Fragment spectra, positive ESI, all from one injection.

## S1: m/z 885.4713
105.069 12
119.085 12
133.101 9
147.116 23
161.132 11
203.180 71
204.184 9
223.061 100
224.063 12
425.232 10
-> Best ion formula, uncertain: C52H69O12+. Another ion of the same compound would help confirm this. tR 3.9 min.
Fragment ions: 105.069: C8H9+; 119.085: C9H11+; 133.101: C10H13+; 147.116: C11H15+; 161.132: C12H17+; 203.180: C15H23+; 223.061: C11H11O5+; 425.232: C26H33O5+

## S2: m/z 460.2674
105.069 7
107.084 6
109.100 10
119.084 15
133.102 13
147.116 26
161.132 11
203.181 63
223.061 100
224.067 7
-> Tentatively COc1cc2ccc(=O)oc2c(OC)c1OCC1C(C)=CCC2C(C)(C)C(O)CCC12C or a related isomer (C26H34O6, [M+NH4]+). tR 3.9 min.
Fragment ions: 105.069: C8H9+; 107.084: C8H11+; 109.100: C8H13+; 119.084: C9H11+; 133.102: C10H13+; 147.116: C11H15+; 161.132: C12H17+; 203.181: C15H23+; 223.061: C11H11O5+

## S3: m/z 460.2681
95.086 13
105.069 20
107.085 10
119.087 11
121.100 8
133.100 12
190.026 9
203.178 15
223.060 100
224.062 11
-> Tentatively COc1cc2ccc(=O)oc2c(OC)c1OCC1C(C)=CCC2C(C)(C)C(O)CCC12C or a related isomer (C26H34O6, [M+NH4]+). tR 4.0 min.
Possible structures for C26H34O6 [M+NH4]+ (probability): COc1cc2ccc(=O)oc2c(OC)c1OCC1C(C)=CCC2C(C)(C)C(O)CCC12C: 0.45; Pectachol, C=C1CCC2C(C)(C)C(O)CCC2(C)C1COc1c(OC)cc2ccc(=O)oc2c1OC: 0.19; none of these: 0.36
Fragment ions: 95.086: C7H11+; 105.069: C8H9+; 107.085: C8H11+; 119.087: C9H11+; 121.100: C9H13+; 133.100: C10H13+; 203.178: C15H23+; 223.060: C11H11O5+

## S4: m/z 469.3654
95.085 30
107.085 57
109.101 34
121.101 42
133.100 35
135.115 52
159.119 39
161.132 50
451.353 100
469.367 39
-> Best ion formula, uncertain: C31H49O3+. tR 4.5 min.
Possible structures for C31H50O4 [M+H-H2O]+ (probability): C=C(CCC(C)C1CCC2(C)C3=C(CC(O)C12C)C1(C)CCC(O)C(C)(C)C1CC3)C(C)C(=O)O: 0.07; C=C(CCC(C(=O)O)C1CC(O)C2(C)C3=C(CCC12C)C1(C)CCC(O)C(C)(C)C1CC3)C(C)C: 0.03; none of these: 0.90
Fragment ions: 95.085: C7H11+; 107.085: C8H11+; 109.101: C8H13+; 121.101: C9H13+; 133.100: C10H13+; 161.132: C12H17+; 451.353: C31H47O2+ loss of H2O; 469.367: C31H49O3+ (precursor)

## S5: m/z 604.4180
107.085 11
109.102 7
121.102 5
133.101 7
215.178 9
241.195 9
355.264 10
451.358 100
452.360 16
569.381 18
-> C35H58NO7+; most likely C35H54O7 as [M+NH4]+. No structure assigned. tR 4.6 min.
Possible structures for C35H54O7 [M+NH4]+ (probability): Officimalonic acid H, C=C(CCC(C)C1CCC2(C)C3=C(CC(O)C12C)C1(C)CCC(OC(=O)CC(=O)OC)C(C)(C)C1CC3)C(C)C(=O)O: 0.43; none of these: 0.57
Fragment ions: 107.085: C8H11+; 109.102: C8H13+; 121.102: C9H13+; 133.101: C10H13+; 215.178: C16H23+; 241.195: C18H25+; 355.264: C24H35O2+; 569.381: C35H53O6+ loss of H2O + NH3

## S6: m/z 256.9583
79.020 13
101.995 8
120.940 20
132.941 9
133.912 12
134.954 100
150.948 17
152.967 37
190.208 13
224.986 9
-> Likely inorganic or metal-containing ion. tR 8.0 min.

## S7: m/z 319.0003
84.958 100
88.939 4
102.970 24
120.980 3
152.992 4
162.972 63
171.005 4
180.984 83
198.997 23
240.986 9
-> Likely inorganic or metal-containing ion. tR 8.0 min.

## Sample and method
MS platform: Maxis II HD Bruker q-TOF
Run type: standard
Material: 2,4,6-trihydroxy-2-[(4-hydroxyphenyl)methyl]-1-benzofuran-3-one
Project: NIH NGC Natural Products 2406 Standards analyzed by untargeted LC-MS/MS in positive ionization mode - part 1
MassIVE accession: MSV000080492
